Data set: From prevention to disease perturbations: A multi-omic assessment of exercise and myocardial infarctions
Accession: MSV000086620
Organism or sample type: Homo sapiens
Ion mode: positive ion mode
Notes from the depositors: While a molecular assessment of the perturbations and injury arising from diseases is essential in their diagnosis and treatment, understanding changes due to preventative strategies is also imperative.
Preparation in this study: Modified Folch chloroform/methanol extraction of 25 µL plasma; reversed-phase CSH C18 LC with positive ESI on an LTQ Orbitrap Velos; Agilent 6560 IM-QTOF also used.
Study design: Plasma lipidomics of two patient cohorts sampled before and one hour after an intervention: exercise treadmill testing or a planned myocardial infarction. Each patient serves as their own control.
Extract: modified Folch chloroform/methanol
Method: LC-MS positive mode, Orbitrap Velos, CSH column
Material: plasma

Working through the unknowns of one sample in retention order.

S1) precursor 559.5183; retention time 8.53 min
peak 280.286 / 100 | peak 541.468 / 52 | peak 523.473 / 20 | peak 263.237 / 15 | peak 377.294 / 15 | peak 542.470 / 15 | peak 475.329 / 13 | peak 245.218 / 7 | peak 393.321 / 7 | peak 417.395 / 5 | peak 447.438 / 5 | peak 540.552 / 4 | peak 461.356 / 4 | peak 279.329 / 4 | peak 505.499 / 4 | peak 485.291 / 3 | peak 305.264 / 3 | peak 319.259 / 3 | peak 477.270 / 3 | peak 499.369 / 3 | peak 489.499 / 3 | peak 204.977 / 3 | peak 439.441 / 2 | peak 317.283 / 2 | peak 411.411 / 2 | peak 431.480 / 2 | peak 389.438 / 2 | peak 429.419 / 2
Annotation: Tentative composition C36H67N2O2+.

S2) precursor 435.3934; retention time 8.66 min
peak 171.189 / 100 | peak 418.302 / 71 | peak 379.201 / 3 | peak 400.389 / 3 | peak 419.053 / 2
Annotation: Composition C27H51N2O2+; not identified further. A better scan would help confirm this. Some main peaks are unassigned, so the spectrum may be mixed.

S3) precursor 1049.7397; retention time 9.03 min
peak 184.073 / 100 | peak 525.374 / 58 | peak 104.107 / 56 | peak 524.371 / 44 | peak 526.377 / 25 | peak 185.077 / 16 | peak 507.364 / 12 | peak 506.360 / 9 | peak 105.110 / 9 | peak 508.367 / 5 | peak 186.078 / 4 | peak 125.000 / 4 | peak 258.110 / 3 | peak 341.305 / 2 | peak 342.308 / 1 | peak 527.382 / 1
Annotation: Tentative composition C52H109N2O14P2+. The selected precursor is its M+2 isotope peak.

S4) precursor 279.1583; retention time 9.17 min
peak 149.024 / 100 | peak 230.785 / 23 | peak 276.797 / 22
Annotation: C16H23O4+; most likely C16H22O4 as [M+H]+. No structure assigned.
Assigned peaks: m/z 149.024 C8H5O3+
Structure candidates for C16H22O4 [M+H]+, most likely first: Diisobutyl phthalate, CC(C)COC(=O)c1ccccc1C(=O)OCC(C)C: 27%; Dibutyl phthalate, CCCCOC(=O)c1ccccc1C(=O)OCCCC: 7%; Octyl hydrogen phthalate, CCCCCCCCOC(=O)c1ccccc1C(=O)O: 7%; 2-Methyl butyl propyl phthalate, CCCOC(=O)c1ccccc1C(=O)OCC(C)CC: 3%; not listed: 56%

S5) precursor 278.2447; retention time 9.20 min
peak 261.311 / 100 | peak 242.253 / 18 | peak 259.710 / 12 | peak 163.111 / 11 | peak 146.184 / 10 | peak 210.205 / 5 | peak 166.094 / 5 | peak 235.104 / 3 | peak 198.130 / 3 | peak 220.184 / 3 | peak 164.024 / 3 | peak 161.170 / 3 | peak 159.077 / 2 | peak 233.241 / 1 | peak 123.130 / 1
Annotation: Tentative composition C16H33NNaO+. Another ion of the same compound would help confirm this. Some main peaks are unassigned, so the spectrum may be mixed.

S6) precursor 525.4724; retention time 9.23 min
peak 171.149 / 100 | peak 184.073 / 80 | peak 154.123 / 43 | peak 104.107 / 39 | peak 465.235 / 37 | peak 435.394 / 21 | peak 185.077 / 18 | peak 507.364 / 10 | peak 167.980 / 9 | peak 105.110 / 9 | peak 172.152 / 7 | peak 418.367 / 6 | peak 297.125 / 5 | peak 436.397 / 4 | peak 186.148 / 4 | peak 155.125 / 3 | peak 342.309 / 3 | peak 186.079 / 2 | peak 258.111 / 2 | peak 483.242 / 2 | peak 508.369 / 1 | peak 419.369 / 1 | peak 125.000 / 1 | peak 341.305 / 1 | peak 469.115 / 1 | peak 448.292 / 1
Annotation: Fragments with one fitting formula: 171.149 C9H19N2O+, 154.123 C9H16NO+, 104.107 C5H14NO+.

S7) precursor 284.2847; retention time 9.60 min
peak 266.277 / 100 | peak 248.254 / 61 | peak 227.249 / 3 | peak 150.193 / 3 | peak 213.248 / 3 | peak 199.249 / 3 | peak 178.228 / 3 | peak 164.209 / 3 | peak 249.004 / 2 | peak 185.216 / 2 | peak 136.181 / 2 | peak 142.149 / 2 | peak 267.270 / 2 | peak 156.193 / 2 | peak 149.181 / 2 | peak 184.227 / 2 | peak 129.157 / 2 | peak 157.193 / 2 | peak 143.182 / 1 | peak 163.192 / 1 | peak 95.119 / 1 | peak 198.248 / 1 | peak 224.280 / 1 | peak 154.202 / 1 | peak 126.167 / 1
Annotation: Tentative composition C18H36NO+. The selected precursor is its M+2 isotope peak.

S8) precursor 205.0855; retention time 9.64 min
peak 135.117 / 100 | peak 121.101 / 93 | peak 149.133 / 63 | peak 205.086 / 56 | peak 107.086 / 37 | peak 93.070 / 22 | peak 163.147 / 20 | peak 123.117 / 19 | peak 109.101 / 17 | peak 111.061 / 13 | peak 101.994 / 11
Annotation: Composition C12H13O3+; not identified further.

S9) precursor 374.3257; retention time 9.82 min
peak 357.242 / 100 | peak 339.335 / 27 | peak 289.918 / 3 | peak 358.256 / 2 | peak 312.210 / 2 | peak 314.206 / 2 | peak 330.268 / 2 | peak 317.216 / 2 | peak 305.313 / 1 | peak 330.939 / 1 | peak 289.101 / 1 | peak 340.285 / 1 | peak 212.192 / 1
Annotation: Tentative composition C21H44NO4+. Another ion of the same compound would help confirm this. Some main peaks are unassigned, so the spectrum may be mixed.

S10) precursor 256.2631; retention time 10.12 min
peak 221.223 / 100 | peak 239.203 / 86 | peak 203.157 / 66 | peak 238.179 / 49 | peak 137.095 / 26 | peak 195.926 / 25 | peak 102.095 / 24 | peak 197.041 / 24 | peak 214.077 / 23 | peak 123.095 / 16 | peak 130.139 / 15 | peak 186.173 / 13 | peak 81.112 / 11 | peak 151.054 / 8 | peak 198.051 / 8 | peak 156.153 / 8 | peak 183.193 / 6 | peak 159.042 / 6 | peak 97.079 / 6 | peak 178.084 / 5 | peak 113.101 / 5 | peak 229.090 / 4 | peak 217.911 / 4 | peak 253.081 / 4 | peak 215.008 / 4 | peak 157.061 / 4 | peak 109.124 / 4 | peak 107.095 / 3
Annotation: Tentative composition C16H34NO+. A better scan would help confirm this. Some main peaks are unassigned, so the spectrum may be mixed.

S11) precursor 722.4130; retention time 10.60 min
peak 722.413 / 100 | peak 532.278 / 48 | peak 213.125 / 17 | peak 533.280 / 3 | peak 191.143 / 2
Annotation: Tentatively Antioxidant TH-1790, Cc1cc(C(C)(C)C)c(O)c(C)c1Cn1c(=O)n(Cc2c(C)cc(C(C)(C)C)c(O)c2C)c(=O)n(Cc2c(C)cc(C(C)(C)C)c(O)c2C)c1=O (C42H57N3O6, [M+Na]+).
Assigned peaks: m/z 191.143 C13H19O+; m/z 213.125 C13H18NaO+; m/z 532.278 C29H39N3NaO5+; m/z 722.413 precursor
Structure candidates for C42H57N3O6 [M+Na]+, most likely first: Antioxidant TH-1790, Cc1cc(C(C)(C)C)c(O)c(C)c1Cn1c(=O)n(Cc2c(C)cc(C(C)(C)C)c(O)c2C)c(=O)n(Cc2c(C)cc(C(C)(C)C)c(O)c2C)c1=O: 57%; CCc1cc(Cn2c(=O)n(Cc3cc(CC)c(O)c(C(C)(C)C)c3)c(=O)n(Cc3cc(CC)c(O)c(C(C)(C)C)c3)c2=O)cc(C(C)(C)C)c1O: 4%; CC(C)c1cc(Cn2c(=O)n(Cc3cc(C(C)C)c(O)c(C(C)C)c3)c(=O)n(Cc3cc(C(C)C)c(O)c(C(C)C)c3)c2=O)cc(C(C)C)c1O: 4%; not listed: 35%

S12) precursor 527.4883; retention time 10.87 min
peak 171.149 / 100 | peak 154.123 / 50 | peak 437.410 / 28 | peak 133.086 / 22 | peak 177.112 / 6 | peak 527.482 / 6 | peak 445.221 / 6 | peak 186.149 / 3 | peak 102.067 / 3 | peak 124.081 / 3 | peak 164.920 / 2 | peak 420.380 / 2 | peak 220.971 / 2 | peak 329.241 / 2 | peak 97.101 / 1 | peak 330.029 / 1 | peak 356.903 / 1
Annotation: Fragments with one fitting formula: 171.149 C9H19N2O+, 154.123 C9H16NO+, 133.086 C6H13O3+. Formula candidates: C30H63N4O3+, score 0.08.

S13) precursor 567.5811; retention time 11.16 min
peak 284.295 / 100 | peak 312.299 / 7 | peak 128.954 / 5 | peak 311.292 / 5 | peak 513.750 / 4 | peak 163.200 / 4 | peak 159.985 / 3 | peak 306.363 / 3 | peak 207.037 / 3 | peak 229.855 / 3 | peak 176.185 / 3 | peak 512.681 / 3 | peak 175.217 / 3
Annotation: Composition C36H75N2O2+; not identified further. A better scan would help confirm this.
Assigned peaks: m/z 284.295 C18H38NO+

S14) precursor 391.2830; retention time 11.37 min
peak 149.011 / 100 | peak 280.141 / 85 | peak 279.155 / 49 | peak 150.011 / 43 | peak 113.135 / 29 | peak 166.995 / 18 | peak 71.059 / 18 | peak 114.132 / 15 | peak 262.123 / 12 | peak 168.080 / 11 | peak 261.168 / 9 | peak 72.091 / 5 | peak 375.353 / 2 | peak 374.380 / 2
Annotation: Tentative composition C24H39O4+. A better scan would help confirm this. Some main peaks are unassigned, so the spectrum may be mixed.

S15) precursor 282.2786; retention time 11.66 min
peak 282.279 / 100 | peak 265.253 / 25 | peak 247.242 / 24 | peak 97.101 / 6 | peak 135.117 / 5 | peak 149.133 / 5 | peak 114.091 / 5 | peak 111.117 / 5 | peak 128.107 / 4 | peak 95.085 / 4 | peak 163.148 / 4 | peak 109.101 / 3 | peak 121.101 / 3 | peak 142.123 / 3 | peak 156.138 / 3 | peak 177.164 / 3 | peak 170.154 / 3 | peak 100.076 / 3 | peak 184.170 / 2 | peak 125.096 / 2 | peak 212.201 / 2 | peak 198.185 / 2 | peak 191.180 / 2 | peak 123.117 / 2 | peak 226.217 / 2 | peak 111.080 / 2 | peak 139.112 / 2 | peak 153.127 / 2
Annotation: Tentatively the lipid FA 18:1 amide (C18H35NO, [M+H]+).
Assigned peaks: m/z 95.085 C7H11+; m/z 97.101 C7H13+; m/z 100.076 C5H10NO+; m/z 109.101 C8H13+; m/z 111.080 C7H11O+; m/z 111.117 C8H15+; m/z 114.091 C6H12NO+; m/z 121.101 C9H13+; m/z 123.117 C9H15+; m/z 125.096 C8H13O+; m/z 128.107 C7H14NO+; m/z 135.117 C10H15+; m/z 139.112 C9H15O+; m/z 142.123 C8H16NO+; m/z 149.133 C11H17+; m/z 153.127 C10H17O+; m/z 156.138 C9H18NO+; m/z 170.154 C10H20NO+; m/z 184.170 C11H22NO+ loss of C7H14; m/z 198.185 C12H24NO+ loss of C6H12; m/z 212.201 C13H26NO+ loss of C5H10; m/z 226.217 C14H28NO+ loss of C4H8; m/z 247.242 C18H31+ loss of H2O + NH3; m/z 265.253 C18H33O+ loss of NH3; m/z 282.279 precursor

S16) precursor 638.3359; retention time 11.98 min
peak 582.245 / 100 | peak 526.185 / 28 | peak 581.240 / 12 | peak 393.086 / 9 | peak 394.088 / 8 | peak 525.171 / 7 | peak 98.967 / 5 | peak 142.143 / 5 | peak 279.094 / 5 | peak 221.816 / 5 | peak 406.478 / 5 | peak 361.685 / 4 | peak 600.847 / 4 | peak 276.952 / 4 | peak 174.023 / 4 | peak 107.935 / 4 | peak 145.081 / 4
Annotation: Tentative composition C33H54NO7P2+. Another ion of the same compound would help confirm this. Some main peaks are unassigned, so the spectrum may be mixed.

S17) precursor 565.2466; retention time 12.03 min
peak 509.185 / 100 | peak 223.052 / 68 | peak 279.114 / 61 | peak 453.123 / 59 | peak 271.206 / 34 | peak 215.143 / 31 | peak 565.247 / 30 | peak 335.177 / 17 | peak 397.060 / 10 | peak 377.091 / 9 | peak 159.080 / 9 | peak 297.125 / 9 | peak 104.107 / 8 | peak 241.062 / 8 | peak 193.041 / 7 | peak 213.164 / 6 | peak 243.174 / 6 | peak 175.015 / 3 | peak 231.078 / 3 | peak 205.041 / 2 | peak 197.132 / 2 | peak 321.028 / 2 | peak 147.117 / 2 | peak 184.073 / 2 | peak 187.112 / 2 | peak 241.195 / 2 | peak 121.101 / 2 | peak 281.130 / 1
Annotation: Tentative composition C29H43O7P2+.
Assigned peaks: m/z 159.080 C11H11O+; m/z 213.164 C16H21+; m/z 215.143 C15H19O+; m/z 223.052 C11H12O3P+; m/z 241.062 C11H14O4P+; m/z 243.174 C17H23O+; m/z 271.206 C19H27O+; m/z 279.114 C15H20O3P+; m/z 297.125 C15H22O4P+; m/z 335.177 C19H28O3P+; m/z 377.091 C15H23O7P2+; m/z 397.060 C17H19O7P2+; m/z 453.123 C21H27O7P2+; m/z 509.185 C25H35O7P2+ loss of C4H8; m/z 565.247 precursor

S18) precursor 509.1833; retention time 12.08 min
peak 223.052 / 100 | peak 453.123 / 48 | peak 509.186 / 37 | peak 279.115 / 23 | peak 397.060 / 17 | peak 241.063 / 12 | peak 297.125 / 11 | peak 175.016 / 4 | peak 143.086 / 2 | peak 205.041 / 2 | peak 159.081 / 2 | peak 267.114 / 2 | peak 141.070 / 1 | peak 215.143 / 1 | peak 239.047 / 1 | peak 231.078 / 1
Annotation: Reads as metal adduct ion.

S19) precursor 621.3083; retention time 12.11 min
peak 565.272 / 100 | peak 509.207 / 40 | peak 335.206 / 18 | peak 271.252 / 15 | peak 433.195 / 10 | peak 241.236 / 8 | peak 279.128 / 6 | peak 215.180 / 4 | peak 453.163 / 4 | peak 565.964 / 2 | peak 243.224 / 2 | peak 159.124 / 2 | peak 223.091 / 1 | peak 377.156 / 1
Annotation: Composition C33H51O7P2+; not identified further. A better scan would help confirm this. Some main peaks are unassigned, so the spectrum may be mixed.
